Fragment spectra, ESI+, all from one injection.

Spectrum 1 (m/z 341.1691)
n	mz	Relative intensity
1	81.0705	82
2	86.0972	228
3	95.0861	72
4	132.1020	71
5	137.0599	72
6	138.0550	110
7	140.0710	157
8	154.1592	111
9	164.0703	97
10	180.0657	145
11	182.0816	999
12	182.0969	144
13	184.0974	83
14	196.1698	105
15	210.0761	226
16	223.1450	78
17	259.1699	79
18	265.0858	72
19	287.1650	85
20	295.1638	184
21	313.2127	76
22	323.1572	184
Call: Losses from the precursor: CH2O2 to 295.1638. Fragments with one fitting formula: 154.1592 C10H20N+, 140.0710 C7H10NO2+, 95.0861 C7H11+, 86.0972 C5H12N+, 81.0705 C6H9+. Commonly read as 86.0972 (leucine or isoleucine immonium), though other structures fit. Formula: undetermined. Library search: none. RT = 5.5 min

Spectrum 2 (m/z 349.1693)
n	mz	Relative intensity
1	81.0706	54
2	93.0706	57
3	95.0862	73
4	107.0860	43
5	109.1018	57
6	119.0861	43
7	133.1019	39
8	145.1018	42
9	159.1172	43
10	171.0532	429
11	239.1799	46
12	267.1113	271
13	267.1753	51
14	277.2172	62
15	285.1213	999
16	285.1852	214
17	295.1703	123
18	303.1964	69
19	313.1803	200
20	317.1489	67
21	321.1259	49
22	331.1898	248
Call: Fragments with one fitting formula: 109.1018 C8H13+, 95.0862 C7H11+, 93.0706 C7H9+, 81.0706 C6H9+. Formula: undetermined. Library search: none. RT = 6.0 min

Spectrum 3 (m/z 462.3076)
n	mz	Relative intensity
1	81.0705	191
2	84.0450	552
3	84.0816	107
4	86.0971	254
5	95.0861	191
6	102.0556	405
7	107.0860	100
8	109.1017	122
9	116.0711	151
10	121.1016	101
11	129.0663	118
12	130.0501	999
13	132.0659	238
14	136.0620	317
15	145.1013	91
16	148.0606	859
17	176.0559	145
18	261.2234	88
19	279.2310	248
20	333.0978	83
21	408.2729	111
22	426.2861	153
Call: Likely formula C23H43NO8 ([M+H]+, ion C23H44NO8+). RT = 5.7 min.
Peak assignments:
- 81.0705 = C6H9+
- 84.0450 = C4H6NO+
- 84.0816 = C5H10N+
- 86.0971 = C5H12N+
- 95.0861 = C7H11+
- 102.0556 = C4H8NO2+
- 107.0860 = C8H11+
- 109.1017 = C8H13+
- 116.0711 = C5H10NO2+
- 121.1016 = C9H13+
- 130.0501 = C5H8NO3+
- 132.0659 = C5H10NO3+
- 145.1013 = C11H13+
- 148.0606 = C5H10NO4+
- 176.0559 = C6H10NO5+
- 426.2861 = C23H40NO6+
Chance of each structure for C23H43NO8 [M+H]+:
- O=C(O)CCC(NC(=O)CCCCCCCC(O)C(O)CCCCCCCCO)C(=O)O (in silico) 0.15
- none of these 0.85

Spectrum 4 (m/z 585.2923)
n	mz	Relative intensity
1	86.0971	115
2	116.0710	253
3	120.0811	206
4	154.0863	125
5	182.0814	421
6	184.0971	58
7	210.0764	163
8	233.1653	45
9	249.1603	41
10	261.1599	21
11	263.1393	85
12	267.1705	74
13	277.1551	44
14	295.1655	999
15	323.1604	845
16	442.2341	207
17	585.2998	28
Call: Likely formula C30H40N4O8 ([M+H]+, ion C30H41N4O8+). RT = 6.0 min.
Peak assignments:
- 86.0971 = C5H12N+
- 116.0710 = C5H10NO2+
- 120.0811 = C8H10N+
- 154.0863 = C8H12NO2+
- 182.0814 = C9H12NO3+
- 184.0971 = C9H14NO3+
- 210.0764 = C10H12NO4+
- 233.1653 = C14H21N2O+
- 249.1603 = C14H21N2O2+
- 263.1393 = C14H19N2O3+
- 267.1705 = C14H23N2O3+
- 277.1551 = C15H21N2O3+
- 295.1655 = C15H23N2O4+
- 323.1604 = C16H23N2O5+
- 442.2341 = C24H32N3O5+
- 585.2998 = precursor

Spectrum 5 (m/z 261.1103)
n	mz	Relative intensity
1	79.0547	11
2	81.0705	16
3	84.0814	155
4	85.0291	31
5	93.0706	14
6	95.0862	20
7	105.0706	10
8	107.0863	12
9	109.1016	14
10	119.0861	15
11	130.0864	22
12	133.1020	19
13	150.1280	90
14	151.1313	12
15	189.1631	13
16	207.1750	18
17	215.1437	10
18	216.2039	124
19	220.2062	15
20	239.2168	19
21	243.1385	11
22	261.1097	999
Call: Fragments with one fitting formula: 133.1020 C10H13+, 119.0861 C9H11+, 109.1016 C8H13+, 107.0863 C8H11+, 105.0706 C8H9+, 95.0862 C7H11+, 93.0706 C7H9+, 85.0291 C4H5O2+, 84.0814 C5H10N+, 81.0705 C6H9+, 79.0547 C6H7+. Commonly read as 84.0814 (lysine or pipecolate immonium), though other structures fit. Formula: undetermined. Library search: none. RT = 6.1 min

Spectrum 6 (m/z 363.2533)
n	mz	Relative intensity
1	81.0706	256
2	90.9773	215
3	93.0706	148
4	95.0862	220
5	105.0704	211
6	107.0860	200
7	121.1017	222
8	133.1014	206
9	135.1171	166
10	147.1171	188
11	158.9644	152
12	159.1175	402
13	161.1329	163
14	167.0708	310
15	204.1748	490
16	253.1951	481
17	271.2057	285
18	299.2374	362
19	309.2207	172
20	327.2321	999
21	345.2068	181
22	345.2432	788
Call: Losses from the precursor: H2O to 345.2432, 2 H2O to 327.2321, 3 H2O to 309.2207, CH2O2 + H2O to 299.2374. Fragments with one fitting formula: 161.1329 C12H17+, 159.1175 C12H15+, 147.1171 C11H15+, 135.1171 C10H15+, 133.1014 C10H13+, 121.1017 C9H13+, 107.0860 C8H11+, 105.0704 C8H9+, 95.0862 C7H11+, 93.0706 C7H9+, 81.0706 C6H9+. Formula: undetermined. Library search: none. RT = 6.1 min

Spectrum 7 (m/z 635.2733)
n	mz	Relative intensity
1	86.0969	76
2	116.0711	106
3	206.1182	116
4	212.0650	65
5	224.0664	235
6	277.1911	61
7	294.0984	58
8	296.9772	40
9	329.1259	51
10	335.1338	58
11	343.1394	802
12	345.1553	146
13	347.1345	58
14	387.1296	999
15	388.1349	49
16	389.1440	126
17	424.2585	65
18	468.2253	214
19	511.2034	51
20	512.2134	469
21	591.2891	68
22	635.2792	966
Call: Fragments with one fitting formula: 116.0711 C5H10NO2+, 86.0969 C5H12N+. Formula: undetermined. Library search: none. RT = 5.6 min

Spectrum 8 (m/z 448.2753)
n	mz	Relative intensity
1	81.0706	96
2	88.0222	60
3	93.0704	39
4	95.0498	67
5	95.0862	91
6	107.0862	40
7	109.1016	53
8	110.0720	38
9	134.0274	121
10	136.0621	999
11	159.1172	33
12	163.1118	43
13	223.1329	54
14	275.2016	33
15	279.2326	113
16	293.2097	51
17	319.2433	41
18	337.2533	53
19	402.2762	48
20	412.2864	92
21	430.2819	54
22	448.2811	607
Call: Fragments with one fitting formula: 136.0621 C5H6N5+, 109.1016 C8H13+, 95.0862 C7H11+, 95.0498 C6H7O+, 81.0706 C6H9+. Commonly read as 136.0621 (protonated adenine), though other structures fit. Formula: undetermined. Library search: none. RT = 5.9 min

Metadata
Species: Mus musculus
Instrument: Q Exactive
Preparation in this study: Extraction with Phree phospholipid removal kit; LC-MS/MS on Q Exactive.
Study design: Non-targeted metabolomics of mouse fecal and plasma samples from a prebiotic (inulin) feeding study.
Treatment: inulin prebiotic
Material: feces
Extract: Phree phospholipid removal kit
Study: Plasma and Fecal Samples
Keywords: metabolomics, plasma
